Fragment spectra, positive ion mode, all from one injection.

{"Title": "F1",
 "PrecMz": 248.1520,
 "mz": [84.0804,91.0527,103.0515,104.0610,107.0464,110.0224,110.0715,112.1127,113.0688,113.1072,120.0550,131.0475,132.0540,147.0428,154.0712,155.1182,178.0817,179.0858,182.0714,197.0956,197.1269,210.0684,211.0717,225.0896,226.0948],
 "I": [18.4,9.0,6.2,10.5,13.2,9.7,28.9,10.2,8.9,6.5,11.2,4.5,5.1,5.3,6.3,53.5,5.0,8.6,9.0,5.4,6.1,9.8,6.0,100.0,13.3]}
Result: Small ions: 155.1182 C8H15N2O+, 120.0550 C6H6N3+, 113.1072 C6H13N2+, 84.0804 C5H10N+. Commonly read as 84.0804 (lysine or pipecolate immonium), though other structures fit. No confident formula. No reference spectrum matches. Elutes at 2.8 min.

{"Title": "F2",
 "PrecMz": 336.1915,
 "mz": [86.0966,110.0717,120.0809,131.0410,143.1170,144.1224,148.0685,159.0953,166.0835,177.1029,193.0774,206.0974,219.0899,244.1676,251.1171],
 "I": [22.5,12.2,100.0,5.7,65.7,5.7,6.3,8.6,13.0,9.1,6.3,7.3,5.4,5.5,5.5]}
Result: [M+H]+ of C17H25N3O4; a weak lead is Gly-Leu-Phe, CC(C)CC(NC(=O)CN)C(=O)NC(Cc1ccccc1)C(=O)O or something close to it. Estimated probability 0.51. Elutes at 3.3 min.
Peak formulas, by exact mass: m/z 251.1171 C16H15N2O+ (loss of CH11NO3) | m/z 177.1029 C10H13N2O+ | m/z 143.1170 C7H15N2O+ | m/z 120.0809 C8H10N+ | m/z 110.0717 C5H8N3+ | m/z 86.0966 C5H12N+
Possible structures for C17H25N3O4 [M+H]+ (probability): Gly-Leu-Phe, CC(C)CC(NC(=O)CN)C(=O)NC(Cc1ccccc1)C(=O)O (29%) | Gly-Ile-Phe, CCC(C)C(NC(=O)CN)C(=O)NC(Cc1ccccc1)C(=O)O (3%) | other (68%)

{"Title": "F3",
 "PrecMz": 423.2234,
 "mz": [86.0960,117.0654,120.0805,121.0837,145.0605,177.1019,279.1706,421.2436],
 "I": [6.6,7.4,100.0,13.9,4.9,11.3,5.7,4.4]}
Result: Small ions: 120.0805 C8H10N+, 117.0654 C4H9N2O2+, 86.0960 C5H12N+. Commonly read as 120.0805 (phenylalanine immonium), though other structures fit. Tentative formulas, best first: C20H31N4O6+ (score 0.08, explains 71%). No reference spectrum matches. Elutes at 3.3 min.

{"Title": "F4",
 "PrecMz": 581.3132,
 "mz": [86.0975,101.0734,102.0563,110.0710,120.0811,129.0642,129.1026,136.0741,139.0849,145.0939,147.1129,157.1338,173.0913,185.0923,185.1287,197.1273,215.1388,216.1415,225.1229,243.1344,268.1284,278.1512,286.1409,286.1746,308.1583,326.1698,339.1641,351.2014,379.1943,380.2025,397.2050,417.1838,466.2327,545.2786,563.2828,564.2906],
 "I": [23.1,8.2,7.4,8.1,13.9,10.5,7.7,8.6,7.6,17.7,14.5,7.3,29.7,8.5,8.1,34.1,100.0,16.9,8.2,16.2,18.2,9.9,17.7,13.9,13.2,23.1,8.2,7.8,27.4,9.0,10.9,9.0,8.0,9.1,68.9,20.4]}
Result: Small ions: 173.0913 C7H13N2O3+, 157.1338 C8H17N2O+, 147.1129 C6H15N2O2+, 129.1026 C6H13N2O+, 120.0811 C8H10N+, 110.0710 C5H8N3+. No confident formula. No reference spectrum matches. Elutes at 3.2 min.

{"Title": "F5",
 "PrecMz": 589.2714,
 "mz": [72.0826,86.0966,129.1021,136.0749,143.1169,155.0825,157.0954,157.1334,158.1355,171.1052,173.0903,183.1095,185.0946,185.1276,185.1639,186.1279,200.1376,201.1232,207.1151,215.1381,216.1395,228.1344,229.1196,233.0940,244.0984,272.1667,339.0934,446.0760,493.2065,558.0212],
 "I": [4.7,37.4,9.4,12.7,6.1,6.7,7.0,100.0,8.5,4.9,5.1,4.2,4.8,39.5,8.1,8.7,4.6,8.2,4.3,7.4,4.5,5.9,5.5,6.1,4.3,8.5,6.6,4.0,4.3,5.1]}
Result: Small ions: 157.1334 C8H17N2O+, 129.1021 C6H13N2O+, 86.0966 C5H12N+. Commonly read as 86.0966 (leucine or isoleucine immonium), though other structures fit. No confident formula. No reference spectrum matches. Elutes at 3.0 min.

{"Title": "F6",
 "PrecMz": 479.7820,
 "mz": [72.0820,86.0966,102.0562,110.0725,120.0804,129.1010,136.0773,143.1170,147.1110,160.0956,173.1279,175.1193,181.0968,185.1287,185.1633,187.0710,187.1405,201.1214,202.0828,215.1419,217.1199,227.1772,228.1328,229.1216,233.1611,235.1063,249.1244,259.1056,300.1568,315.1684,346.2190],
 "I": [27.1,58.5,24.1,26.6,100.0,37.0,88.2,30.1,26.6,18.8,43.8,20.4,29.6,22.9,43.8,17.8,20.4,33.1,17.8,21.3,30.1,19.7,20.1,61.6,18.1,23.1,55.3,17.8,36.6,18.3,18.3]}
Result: Small ions: 120.0804 C8H10N+, 86.0966 C5H12N+. Commonly read as 120.0804 (phenylalanine immonium), 86.0966 (leucine or isoleucine immonium), though other structures fit. No confident formula. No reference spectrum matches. Elutes at 3.1 min.

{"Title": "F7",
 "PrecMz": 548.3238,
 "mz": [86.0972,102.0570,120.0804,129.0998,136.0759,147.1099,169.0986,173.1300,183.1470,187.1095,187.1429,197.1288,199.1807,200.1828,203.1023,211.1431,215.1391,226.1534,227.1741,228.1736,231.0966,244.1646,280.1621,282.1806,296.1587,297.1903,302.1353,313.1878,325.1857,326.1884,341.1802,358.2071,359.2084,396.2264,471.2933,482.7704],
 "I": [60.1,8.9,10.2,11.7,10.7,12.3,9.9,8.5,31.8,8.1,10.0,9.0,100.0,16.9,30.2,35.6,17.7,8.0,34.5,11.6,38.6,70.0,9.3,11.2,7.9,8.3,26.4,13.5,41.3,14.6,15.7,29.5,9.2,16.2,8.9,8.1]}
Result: Ion formula probably C27H50NO8S+. This spectrum alone may not be enough to confirm it. Elutes at 3.1 min.

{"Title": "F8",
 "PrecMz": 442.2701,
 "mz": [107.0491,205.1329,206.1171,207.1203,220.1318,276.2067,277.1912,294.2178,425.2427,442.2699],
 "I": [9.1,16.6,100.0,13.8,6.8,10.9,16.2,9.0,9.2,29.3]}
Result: Likely formula C25H35N3O4 ([M+H]+, ion C25H36N3O4+). Class: Phenols. Estimated probability 0.88. Elutes at 3.1 min.
Peak formulas, by exact mass: m/z 442.2699 C25H36N3O4+ (precursor) | m/z 425.2427 C25H33N2O4+ (loss of NH3) | m/z 294.2178 C16H28N3O2+ | m/z 277.1912 C16H25N2O2+ | m/z 276.2067 C16H26N3O+ | m/z 206.1171 C12H16NO2+ | m/z 205.1329 C12H17N2O+ | m/z 107.0491 C7H7O+
Possible structures for C25H35N3O4 [M+H]+ (probability): NCCCCN(CCCNC(=O)CCc1ccc(O)cc1)C(=O)CCc1ccc(O)cc1 (in silico) (11%) | O=C(CCc1ccc(O)cc1)NCCCCNCCCNC(=O)CCc1ccc(O)cc1 (in silico) (5%) | other (84%)

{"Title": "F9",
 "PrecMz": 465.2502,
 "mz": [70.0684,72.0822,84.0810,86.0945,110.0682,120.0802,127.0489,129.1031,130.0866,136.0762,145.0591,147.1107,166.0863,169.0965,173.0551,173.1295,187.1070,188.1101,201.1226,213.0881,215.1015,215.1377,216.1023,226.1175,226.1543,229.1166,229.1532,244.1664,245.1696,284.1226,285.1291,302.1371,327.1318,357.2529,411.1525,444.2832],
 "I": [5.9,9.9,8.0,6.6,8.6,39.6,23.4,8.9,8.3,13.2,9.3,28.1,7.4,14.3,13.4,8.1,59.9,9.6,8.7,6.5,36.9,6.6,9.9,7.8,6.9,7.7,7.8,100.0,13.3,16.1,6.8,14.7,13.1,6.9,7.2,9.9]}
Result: Small ions: 173.0551 C6H9N2O4+, 166.0863 C9H12NO2+, 130.0866 C6H12NO2+, 120.0802 C8H10N+, 84.0810 C5H10N+. Commonly read as 120.0802 (phenylalanine immonium), though other structures fit. No confident formula. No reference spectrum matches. Elutes at 3.0 min.

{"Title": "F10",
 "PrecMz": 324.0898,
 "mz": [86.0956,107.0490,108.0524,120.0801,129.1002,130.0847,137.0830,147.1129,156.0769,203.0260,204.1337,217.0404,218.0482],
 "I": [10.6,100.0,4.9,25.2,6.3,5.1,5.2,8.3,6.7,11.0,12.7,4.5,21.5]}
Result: Small ions: 120.0801 C8H10N+, 107.0490 C7H7O+, 86.0956 C5H12N+. Commonly read as 120.0801 (phenylalanine immonium), though other structures fit. No confident formula. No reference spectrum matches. Elutes at 3.0 min.

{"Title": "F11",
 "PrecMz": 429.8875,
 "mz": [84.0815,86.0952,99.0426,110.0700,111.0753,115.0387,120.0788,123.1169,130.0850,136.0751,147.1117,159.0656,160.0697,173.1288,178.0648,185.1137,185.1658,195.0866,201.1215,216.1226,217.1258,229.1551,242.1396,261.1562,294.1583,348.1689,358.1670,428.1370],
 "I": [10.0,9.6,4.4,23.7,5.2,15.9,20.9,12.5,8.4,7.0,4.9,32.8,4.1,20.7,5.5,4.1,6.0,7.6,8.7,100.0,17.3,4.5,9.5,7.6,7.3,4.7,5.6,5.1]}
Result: Small ions: 123.1169 C9H15+, 115.0387 C5H7O3+. No confident formula. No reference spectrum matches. Elutes at 3.4 min.

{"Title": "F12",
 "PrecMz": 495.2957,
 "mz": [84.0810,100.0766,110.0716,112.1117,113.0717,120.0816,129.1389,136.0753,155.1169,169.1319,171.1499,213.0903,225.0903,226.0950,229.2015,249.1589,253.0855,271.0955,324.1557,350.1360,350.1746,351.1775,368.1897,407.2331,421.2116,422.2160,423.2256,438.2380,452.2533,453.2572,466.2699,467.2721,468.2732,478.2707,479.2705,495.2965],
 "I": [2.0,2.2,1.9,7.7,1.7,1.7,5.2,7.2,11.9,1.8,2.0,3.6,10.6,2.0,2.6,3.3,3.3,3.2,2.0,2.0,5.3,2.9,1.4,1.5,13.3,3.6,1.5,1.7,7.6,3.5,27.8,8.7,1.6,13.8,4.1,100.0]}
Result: Likely formula C28H38N4O4 ([M+H]+, ion C28H39N4O4+). Estimated probability 0.76. Elutes at 2.8 min.
Peak formulas, by exact mass: m/z 495.2965 C28H39N4O4+ (precursor) | m/z 478.2707 C28H36N3O4+ (loss of NH3) | m/z 466.2699 C27H36N3O4+ (loss of CH3N) | m/z 452.2533 C26H34N3O4+ (loss of C2H5N) | m/z 438.2380 C25H32N3O4+ (loss of C3H7N) | m/z 423.2256 C25H31N2O4+ (loss of C3H8N2) | m/z 421.2116 C25H29N2O4+ (loss of C3H10N2) | m/z 407.2331 C25H31N2O3+ (loss of C3H8N2O) | m/z 350.1746 C22H24NO3+ | m/z 271.0955 C16H15O4+ | m/z 253.0855 C16H13O3+ | m/z 249.1589 C14H21N2O2+ | m/z 229.2015 C11H25N4O+ | m/z 225.0903 C15H13O2+ | m/z 213.0903 C14H13O2+ | m/z 171.1499 C9H19N2O+ | m/z 155.1169 C8H15N2O+ | m/z 136.0753 C8H10NO+ | m/z 129.1389 C7H17N2+ | m/z 113.0717 C5H9N2O+ | m/z 112.1117 C7H14N+ | m/z 110.0716 C5H8N3+ | m/z 84.0810 C5H10N+
Possible structures for C28H38N4O4 [M+H]+ (probability): O=C1CC2NCCCNCCCCN(CCCN1)C(=O)CCc1ccc(O)c(c1)Oc1ccc2cc1 (in silico) (17%) | other (83%)

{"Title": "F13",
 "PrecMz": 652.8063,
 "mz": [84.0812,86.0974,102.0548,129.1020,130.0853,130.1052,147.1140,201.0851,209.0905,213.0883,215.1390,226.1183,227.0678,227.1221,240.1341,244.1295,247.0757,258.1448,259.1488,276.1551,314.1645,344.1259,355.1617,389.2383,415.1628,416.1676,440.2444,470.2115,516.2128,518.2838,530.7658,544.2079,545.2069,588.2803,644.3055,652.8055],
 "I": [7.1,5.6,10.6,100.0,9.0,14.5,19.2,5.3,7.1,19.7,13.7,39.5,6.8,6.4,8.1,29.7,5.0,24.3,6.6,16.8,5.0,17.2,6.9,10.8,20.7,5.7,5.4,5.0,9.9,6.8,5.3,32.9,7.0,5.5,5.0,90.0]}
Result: Small ions: 129.1020 C6H13N2O+, 102.0548 C4H8NO2+, 84.0812 C5H10N+. No confident formula. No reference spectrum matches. Elutes at 2.9 min.

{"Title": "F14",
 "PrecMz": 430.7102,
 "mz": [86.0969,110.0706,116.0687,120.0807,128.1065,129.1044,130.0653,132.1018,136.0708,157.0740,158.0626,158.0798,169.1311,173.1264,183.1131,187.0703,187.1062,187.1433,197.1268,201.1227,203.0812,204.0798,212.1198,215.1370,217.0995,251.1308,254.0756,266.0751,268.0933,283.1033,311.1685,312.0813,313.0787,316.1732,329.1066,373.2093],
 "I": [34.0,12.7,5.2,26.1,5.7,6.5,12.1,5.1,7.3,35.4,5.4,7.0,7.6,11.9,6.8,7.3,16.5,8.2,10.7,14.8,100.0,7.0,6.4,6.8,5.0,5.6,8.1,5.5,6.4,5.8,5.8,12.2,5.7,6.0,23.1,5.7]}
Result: Small ions: 132.1018 C6H14NO2+, 130.0653 C9H8N+, 128.1065 C7H14NO+, 120.0807 C8H10N+, 110.0706 C5H8N3+, 86.0969 C5H12N+. Commonly read as 120.0807 (phenylalanine immonium), 86.0969 (leucine or isoleucine immonium), though other structures fit. No confident formula. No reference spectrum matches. Elutes at 3.2 min.

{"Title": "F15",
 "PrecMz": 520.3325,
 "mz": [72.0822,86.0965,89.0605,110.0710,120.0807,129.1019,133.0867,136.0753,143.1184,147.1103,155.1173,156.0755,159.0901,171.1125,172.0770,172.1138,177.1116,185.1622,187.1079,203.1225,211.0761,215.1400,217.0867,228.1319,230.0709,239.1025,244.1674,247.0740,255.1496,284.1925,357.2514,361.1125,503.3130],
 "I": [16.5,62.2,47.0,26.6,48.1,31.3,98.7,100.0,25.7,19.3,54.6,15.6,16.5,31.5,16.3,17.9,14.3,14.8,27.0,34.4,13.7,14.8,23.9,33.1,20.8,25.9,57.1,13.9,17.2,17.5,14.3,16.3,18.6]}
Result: Ion formula probably C22H50NO12+. This scan alone may not settle the call. Elutes at 3.2 min.

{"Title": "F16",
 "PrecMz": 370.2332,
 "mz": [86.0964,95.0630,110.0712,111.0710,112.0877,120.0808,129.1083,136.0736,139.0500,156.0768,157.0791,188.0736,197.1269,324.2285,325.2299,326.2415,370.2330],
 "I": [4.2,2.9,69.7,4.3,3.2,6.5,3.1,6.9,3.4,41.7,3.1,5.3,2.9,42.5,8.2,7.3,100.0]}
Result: Ion formula probably C18H32N3O5+. Estimated probability 0.84. Elutes at 2.9 min.
Peak formulas, by exact mass: m/z 370.2330 C18H32N3O5+ (precursor) | m/z 324.2285 C17H30N3O3+ (loss of CH2O2) | m/z 156.0768 C6H10N3O2+ | m/z 139.0500 C6H7N2O2+ | m/z 120.0808 C8H10N+ | m/z 112.0877 C5H10N3+ | m/z 110.0712 C5H8N3+ | m/z 86.0964 C5H12N+

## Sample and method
Species: Mus musculus
Instrument: impact
Study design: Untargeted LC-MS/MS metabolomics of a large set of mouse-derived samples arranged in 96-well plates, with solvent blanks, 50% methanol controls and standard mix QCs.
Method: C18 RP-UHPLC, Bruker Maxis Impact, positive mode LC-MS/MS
